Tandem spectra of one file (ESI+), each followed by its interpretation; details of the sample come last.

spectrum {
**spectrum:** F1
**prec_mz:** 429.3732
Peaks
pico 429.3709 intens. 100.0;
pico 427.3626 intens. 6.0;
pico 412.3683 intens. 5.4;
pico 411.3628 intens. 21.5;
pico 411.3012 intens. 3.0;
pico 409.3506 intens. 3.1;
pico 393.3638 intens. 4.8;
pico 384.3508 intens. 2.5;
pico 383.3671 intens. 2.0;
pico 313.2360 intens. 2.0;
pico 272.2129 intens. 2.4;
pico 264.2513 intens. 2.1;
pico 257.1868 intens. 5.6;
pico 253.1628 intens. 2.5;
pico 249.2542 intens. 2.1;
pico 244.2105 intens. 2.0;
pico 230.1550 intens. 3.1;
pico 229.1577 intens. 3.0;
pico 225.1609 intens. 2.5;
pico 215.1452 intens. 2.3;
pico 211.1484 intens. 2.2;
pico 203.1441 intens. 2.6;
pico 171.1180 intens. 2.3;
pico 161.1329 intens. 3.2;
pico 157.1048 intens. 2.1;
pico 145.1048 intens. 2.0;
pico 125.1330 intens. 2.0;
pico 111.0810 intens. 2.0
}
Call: Best ion formula, uncertain: C29H49O2+. This scan alone may not settle the call. tR 8.5 min.
Peak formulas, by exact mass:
m/z 111.0810 C7H11O+
m/z 125.1330 C9H17+
m/z 161.1329 C12H17+
m/z 171.1180 C13H15+
m/z 203.1441 C14H19O+
m/z 211.1484 C16H19+
m/z 215.1452 C15H19O+
m/z 229.1577 C16H21O+
m/z 383.3671 C28H47+ loss of CH2O2
m/z 411.3628 C29H47O+ loss of H2O
m/z 429.3709 C29H49O2+ precursor

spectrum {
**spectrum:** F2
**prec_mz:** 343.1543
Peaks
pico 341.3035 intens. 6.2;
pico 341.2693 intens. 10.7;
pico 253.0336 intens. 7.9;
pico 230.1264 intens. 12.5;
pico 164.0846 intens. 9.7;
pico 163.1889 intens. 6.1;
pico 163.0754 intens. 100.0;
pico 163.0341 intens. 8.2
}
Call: Likely Di(propylene glycol) dibenzoate, CC(COCC(C)OC(=O)c1ccccc1)OC(=O)c1ccccc1 (C20H22O5, [M+H]+). tR 8.6 min.
Possible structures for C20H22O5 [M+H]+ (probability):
Di(propylene glycol) dibenzoate, CC(COCC(C)OC(=O)c1ccccc1)OC(=O)c1ccccc1 0.71
other 0.29
Peak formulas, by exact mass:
m/z 163.0754 C10H11O2+ (*CC(C)OC(=O)c1ccccc1)

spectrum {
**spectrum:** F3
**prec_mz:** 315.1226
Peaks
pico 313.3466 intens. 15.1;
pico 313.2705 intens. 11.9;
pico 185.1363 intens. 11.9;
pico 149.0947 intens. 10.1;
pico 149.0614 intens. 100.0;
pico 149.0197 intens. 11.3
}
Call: Likely Diethylene glycol dibenzoate, O=C(OCCOCCOC(=O)c1ccccc1)c1ccccc1 (C18H18O5, [M+H]+). This scan alone may not settle the call. tR 8.7 min.
Possible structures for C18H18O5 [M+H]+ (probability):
Diethylene glycol dibenzoate, O=C(OCCOCCOC(=O)c1ccccc1)c1ccccc1 0.76
other 0.24
Peak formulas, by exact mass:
m/z 149.0614 C9H9O2+ (*CCOC(=O)c1ccccc1)
m/z 149.0947 C10H13O+ loss of C8H6O4

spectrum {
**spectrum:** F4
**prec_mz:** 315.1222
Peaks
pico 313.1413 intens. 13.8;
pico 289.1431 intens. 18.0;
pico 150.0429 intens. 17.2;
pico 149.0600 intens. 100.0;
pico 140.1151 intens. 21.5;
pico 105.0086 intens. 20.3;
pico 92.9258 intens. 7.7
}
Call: Likely Diethylene glycol dibenzoate, O=C(OCCOCCOC(=O)c1ccccc1)c1ccccc1 (C18H18O5, [M+H]+). This scan alone may not settle the call. tR 8.7 min.
Possible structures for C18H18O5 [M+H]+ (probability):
Diethylene glycol dibenzoate, O=C(OCCOCCOC(=O)c1ccccc1)c1ccccc1 0.76
other 0.24
Peak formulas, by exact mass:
m/z 149.0600 C9H9O2+ (*CCOC(=O)c1ccccc1)

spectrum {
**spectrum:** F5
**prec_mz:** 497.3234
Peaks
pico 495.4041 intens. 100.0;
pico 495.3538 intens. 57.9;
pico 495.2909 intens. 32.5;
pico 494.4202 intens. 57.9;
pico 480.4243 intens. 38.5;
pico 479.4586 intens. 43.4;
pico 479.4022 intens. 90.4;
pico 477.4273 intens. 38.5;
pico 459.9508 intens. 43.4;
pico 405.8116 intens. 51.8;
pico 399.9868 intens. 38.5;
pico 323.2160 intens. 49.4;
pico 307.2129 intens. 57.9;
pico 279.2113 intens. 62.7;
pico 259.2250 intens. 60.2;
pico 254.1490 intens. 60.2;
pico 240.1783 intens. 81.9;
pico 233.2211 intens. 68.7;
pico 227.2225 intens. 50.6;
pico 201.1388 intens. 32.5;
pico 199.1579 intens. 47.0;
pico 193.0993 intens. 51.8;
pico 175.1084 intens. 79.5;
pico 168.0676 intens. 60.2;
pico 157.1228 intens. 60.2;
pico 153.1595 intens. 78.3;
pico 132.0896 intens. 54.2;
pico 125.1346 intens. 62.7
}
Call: Best ion formula, uncertain: C29H46NaO5+. Another ion of the same compound would help confirm this. tR 8.8 min.

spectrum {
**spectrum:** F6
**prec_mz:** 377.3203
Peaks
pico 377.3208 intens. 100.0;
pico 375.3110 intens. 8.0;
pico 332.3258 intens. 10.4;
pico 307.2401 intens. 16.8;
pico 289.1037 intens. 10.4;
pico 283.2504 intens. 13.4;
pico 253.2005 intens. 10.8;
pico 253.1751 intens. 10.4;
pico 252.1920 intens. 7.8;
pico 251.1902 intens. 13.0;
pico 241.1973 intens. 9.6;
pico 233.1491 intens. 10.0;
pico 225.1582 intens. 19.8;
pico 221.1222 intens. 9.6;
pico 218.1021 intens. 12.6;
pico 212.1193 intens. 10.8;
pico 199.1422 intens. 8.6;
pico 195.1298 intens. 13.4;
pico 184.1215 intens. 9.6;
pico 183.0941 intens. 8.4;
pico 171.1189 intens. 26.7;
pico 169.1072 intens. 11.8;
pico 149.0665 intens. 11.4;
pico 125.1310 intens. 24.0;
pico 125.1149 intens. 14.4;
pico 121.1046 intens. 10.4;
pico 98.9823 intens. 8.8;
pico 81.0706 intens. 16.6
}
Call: Best ion formula, uncertain: C28H41+. This scan alone may not settle the call. Much of the strong signal is not assigned to this ion. tR 9.0 min.

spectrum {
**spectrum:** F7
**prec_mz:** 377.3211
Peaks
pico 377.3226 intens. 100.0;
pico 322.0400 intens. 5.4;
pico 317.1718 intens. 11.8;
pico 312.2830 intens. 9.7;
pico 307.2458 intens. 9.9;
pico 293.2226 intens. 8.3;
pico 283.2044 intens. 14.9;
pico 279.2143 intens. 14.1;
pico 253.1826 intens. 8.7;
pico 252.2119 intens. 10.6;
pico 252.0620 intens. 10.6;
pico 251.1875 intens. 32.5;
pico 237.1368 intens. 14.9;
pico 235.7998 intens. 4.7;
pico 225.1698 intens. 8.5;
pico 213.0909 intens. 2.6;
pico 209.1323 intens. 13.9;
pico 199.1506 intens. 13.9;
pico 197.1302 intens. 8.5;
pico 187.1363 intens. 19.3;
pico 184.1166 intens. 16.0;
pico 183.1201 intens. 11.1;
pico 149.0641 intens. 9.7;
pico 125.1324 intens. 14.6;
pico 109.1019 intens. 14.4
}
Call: Best ion formula, uncertain: C28H41+. This scan alone may not settle the call. Much of the strong signal is not assigned to this ion. tR 9.0 min.

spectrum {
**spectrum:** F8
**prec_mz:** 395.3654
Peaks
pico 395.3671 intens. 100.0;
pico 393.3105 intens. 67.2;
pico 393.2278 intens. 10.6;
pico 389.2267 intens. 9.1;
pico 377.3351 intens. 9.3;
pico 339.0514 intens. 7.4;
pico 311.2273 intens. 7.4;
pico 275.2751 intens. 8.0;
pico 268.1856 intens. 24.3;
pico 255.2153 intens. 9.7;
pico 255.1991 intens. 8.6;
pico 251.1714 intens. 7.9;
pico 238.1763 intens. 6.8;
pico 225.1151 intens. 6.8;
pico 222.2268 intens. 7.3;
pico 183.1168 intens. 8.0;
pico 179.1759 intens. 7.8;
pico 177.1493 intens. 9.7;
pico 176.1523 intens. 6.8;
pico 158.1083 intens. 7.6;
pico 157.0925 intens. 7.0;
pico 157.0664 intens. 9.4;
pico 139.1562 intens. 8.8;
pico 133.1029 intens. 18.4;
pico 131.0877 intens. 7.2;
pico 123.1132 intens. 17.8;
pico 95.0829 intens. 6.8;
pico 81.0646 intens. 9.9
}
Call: Best ion formula, uncertain: C29H47+. This scan alone may not settle the call. tR 9.0 min.

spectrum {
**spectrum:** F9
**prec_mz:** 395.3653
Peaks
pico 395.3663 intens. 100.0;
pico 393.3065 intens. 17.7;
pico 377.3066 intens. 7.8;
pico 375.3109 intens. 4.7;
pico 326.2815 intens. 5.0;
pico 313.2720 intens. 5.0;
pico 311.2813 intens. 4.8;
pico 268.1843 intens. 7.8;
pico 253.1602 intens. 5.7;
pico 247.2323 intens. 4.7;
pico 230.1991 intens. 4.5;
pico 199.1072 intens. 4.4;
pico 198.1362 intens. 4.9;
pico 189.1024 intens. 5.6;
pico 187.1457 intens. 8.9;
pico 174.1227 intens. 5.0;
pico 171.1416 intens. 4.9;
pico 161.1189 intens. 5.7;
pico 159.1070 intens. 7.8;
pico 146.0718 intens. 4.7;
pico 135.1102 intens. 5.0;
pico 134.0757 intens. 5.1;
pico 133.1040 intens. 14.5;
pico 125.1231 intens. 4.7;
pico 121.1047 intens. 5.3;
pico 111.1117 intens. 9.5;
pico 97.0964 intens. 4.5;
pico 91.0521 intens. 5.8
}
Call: Best ion formula, uncertain: C29H47+. This scan alone may not settle the call. tR 9.1 min.

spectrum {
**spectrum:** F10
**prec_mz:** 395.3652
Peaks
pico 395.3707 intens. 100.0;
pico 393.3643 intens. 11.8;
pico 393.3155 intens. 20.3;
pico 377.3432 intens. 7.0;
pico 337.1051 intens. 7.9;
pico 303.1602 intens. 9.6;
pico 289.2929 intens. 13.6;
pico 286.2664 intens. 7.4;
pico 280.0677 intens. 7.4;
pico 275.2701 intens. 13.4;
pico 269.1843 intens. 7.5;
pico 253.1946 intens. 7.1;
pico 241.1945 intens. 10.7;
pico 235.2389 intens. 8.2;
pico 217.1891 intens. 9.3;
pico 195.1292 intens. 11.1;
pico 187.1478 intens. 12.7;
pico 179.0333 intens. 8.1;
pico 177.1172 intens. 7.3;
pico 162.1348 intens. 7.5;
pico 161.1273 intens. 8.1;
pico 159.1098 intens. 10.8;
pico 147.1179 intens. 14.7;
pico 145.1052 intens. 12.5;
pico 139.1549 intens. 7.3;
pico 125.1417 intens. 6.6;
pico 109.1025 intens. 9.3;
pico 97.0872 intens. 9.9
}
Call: Best ion formula, uncertain: C29H47+. This scan alone may not settle the call. tR 9.1 min.

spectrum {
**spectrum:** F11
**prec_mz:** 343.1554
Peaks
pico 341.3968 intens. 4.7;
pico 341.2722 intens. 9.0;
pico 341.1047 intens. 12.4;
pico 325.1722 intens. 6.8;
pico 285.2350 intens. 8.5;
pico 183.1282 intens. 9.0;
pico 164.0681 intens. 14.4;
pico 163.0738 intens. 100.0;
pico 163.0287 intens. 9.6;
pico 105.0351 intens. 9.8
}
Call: [M+H]+ of C20H22O5; best candidate, uncertain: Di(propylene glycol) dibenzoate, CC(COCC(C)OC(=O)c1ccccc1)OC(=O)c1ccccc1. This scan alone may not settle the call. tR 9.2 min.
Possible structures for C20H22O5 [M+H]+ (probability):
Di(propylene glycol) dibenzoate, CC(COCC(C)OC(=O)c1ccccc1)OC(=O)c1ccccc1 0.66
2-(2-benzoyloxypropoxy)propyl benzoate, CC(COC(=O)c1ccccc1)OCC(C)OC(=O)c1ccccc1 0.08
3-(3-benzoyloxypropoxy)propyl benzoate, O=C(OCCCOCCCOC(=O)c1ccccc1)c1ccccc1 0.06
3-(2-benzoyloxypropoxy)propyl benzoate, CC(COCCCOC(=O)c1ccccc1)OC(=O)c1ccccc1 0.03
other 0.17
Peak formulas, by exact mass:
m/z 105.0351 C7H5O+
m/z 163.0738 C10H11O2+ loss of C10H12O3

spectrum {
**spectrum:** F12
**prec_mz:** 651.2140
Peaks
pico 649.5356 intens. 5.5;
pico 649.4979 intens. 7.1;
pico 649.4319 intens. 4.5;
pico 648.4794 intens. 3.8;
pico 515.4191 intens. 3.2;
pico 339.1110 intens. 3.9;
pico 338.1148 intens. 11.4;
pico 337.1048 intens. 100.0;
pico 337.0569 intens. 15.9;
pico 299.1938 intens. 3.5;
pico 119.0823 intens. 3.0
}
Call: Best ion formula, uncertain: C36H36NaO10+. This scan alone may not settle the call. tR 9.4 min.

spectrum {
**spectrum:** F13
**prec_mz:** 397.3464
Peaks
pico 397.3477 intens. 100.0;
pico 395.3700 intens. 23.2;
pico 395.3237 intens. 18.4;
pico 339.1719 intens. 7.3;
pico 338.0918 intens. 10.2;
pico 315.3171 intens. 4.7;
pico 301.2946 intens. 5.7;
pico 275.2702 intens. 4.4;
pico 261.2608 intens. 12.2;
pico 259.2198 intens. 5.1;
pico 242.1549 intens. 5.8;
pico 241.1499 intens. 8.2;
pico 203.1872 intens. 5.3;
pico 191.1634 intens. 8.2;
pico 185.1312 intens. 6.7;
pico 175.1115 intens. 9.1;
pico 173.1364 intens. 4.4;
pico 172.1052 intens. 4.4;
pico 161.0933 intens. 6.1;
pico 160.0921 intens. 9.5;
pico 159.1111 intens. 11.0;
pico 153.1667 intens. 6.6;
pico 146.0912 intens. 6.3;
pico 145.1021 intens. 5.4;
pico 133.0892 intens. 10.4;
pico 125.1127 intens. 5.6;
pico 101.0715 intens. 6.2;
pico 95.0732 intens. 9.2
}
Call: Best ion formula, uncertain: C28H45O+. This scan alone may not settle the call. tR 9.4 min.

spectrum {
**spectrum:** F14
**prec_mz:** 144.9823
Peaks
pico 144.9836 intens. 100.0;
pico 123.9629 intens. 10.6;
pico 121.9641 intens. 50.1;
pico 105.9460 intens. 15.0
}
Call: Best ion formula, uncertain: C5H2N2NaS+. This scan alone may not settle the call. tR 9.4 min.

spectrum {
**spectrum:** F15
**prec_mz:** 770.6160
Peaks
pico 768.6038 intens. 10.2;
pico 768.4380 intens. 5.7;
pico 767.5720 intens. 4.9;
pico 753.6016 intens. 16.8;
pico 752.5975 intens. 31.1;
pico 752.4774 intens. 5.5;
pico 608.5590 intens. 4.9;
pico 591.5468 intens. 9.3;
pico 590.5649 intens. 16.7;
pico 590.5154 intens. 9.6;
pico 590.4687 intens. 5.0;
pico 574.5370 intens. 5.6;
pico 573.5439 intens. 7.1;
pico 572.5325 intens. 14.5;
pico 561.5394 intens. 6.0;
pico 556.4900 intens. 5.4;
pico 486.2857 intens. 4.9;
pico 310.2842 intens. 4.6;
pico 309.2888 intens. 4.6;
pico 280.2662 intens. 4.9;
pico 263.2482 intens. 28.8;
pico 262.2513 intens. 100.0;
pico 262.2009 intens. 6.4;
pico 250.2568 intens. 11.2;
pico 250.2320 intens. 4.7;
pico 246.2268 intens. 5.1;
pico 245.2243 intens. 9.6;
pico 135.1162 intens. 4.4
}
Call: Likely the lipid HexCer 38:2;O3 (C44H83NO9, [M+H]+). tR 9.5 min.
Peak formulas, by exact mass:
m/z 135.1162 C10H15+
m/z 245.2243 C18H29+
m/z 262.2009 C13H28NO4+
m/z 262.2513 C18H32N+
m/z 280.2662 C18H34NO+
m/z 556.4900 C33H66NO5+
m/z 561.5394 C41H69+
m/z 590.4687 C32H64NO8+ loss of C12H20O
m/z 590.5154 C37H68NO4+ loss of C7H16O5
m/z 590.5649 C42H72N+ loss of C2H12O9
m/z 591.5468 C42H71O+ loss of C2H13NO8
m/z 608.5590 C38H74NO4+ loss of C6H10O5
m/z 752.5975 C44H82NO8+ loss of H2O

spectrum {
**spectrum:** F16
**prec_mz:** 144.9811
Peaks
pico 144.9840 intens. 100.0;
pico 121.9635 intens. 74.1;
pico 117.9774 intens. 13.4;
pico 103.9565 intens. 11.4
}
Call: Best ion formula, uncertain: C5H2N2NaS+. This scan alone may not settle the call. tR 9.5 min.

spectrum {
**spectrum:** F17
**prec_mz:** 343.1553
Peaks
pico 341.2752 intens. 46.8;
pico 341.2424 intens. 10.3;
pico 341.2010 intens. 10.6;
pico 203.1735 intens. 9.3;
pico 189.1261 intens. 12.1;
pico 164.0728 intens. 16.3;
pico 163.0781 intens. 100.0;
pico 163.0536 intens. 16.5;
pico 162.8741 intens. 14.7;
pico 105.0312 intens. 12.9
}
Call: The ion is C20H23O5+. This scan alone may not settle the call. Much of the strong signal is not assigned to this ion. tR 9.8 min.

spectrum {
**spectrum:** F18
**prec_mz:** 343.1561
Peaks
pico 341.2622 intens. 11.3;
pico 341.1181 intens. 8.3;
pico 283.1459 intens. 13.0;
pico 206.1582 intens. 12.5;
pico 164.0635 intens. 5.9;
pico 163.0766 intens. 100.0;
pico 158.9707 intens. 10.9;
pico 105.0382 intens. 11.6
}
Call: Likely Di(propylene glycol) dibenzoate, CC(COCC(C)OC(=O)c1ccccc1)OC(=O)c1ccccc1 (C20H22O5, [M+H]+). tR 9.9 min.
Possible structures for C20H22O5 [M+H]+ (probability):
Di(propylene glycol) dibenzoate, CC(COCC(C)OC(=O)c1ccccc1)OC(=O)c1ccccc1 0.75
other 0.25
Peak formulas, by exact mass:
m/z 163.0766 C10H11O2+ (*CC(C)OC(=O)c1ccccc1)

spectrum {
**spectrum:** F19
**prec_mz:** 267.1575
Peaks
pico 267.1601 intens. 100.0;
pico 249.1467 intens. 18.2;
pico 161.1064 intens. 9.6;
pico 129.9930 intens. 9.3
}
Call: Best ion formula, uncertain: C15H23O4+. This scan alone may not settle the call. tR 9.9 min.

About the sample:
Source given for the study: environmental samples
MS platform: maXis
Treatment: cadaver decomposition
Setting: temperate forest facility
Method: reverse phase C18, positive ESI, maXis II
Material: soil swab near human cadaver
Data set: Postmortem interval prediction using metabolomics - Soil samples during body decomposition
